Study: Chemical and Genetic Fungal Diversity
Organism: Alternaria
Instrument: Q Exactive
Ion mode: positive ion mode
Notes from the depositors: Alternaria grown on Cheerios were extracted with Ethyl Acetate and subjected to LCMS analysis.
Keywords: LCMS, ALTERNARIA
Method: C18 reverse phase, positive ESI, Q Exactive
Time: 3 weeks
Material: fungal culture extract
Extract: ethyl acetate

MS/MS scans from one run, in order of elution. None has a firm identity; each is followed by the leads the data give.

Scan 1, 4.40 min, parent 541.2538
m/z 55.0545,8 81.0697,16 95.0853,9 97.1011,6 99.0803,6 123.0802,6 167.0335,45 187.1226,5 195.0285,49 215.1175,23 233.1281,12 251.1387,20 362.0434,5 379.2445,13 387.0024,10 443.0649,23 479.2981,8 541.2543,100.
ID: By mass alone: 123.0802 C8H11O+, 99.0803 C6H11O+, 97.1011 C7H13+, 95.0853 C7H11+, 81.0697 C6H9+, 55.0545 C4H7+. No confident formula. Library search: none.

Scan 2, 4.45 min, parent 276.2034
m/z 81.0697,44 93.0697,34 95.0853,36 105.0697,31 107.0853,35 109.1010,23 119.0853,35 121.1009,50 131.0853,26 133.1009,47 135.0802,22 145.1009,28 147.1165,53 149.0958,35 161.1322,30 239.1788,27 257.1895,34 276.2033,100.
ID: Composition C18H27O2+; not identified further. What was isolated is the M+1 isotope of that ion. Estimated probability 0.95.

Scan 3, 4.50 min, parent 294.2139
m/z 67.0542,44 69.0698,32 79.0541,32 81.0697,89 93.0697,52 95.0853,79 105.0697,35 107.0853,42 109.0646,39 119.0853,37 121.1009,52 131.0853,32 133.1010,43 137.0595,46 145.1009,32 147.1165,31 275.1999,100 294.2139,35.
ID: Composition C18H29O3+; not identified further. What was isolated is the M+1 isotope of that ion. Estimated probability 0.97.
